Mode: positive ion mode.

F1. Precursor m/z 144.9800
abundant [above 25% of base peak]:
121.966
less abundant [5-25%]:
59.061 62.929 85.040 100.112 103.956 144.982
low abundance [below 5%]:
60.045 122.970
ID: Reads as inorganic or metal-containing ion. A better scan would help confirm this. Observed at 337 s.

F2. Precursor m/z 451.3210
abundant [above 25% of base peak]:
57.070 [C4H9+] 233.154 [C15H21O2+] 233.189 [C16H25O+] 339.196 [C22H27O3+] 395.258 [C26H35O3+ (C4H8 lost)] 451.327 [precursor]
less abundant [5-25%]:
89.060 203.143 [C14H19O+] 245.153 [C16H21O2+] 396.260
ID: Ion formula probably C30H43O3+. Observed at 339 s.
Ranked candidates: terbuficin, CC(C)(C)c1cc(C(C(=O)O)c2cc(C(C)(C)C)c(O)c(C(C)(C)C)c2)cc(C(C)(C)C)c1O as [M+H-H2O]+ 20%; CC(C)(C)c1cc(C2OC(=O)c3c2cc(C(C)(C)C)cc3C(C)(C)C)c(O)c(C(C)(C)C)c1 as [M+H]+ 5%; something else 75%

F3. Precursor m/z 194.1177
abundant [above 25% of base peak]:
135.044 [C8H7O2+ (C3H9N lost)] 194.118 [precursor]
less abundant [5-25%]:
58.066 [C3H8N+]
low abundance [below 5%]:
89.060 107.049 [C7H7O+ (C4H9NO lost)] 135.092 136.048 136.087 152.082 152.118
ID: Likely formula C11H16NO2 ([M]+, ion C11H16NO2+). Observed at 336 s.
Ranked candidates for C11H16NO2 [M]+: (4-carboxyphenyl)methyl-trimethylazanium, C[N+](C)(C)Cc1ccc(C(=O)O)cc1 57%; (3-carboxyphenyl)methyl-trimethylazanium, C[N+](C)(C)Cc1cccc(C(=O)O)c1 6%; something else 37%

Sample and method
Source given for the study: environmental samples
Acquired on: Q Exactive
Preparation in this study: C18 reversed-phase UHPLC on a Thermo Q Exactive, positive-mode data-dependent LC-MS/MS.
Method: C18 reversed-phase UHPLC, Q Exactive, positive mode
Project: EMP 500 Metabolomics
Repository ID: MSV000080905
